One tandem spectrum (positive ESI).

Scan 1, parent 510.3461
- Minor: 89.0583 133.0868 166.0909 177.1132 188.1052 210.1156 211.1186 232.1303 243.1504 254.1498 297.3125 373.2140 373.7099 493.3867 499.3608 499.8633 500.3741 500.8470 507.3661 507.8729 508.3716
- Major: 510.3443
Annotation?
Best ion formula, uncertain: C25H54NO5P2+. A better scan would help confirm this. RT = 486 s
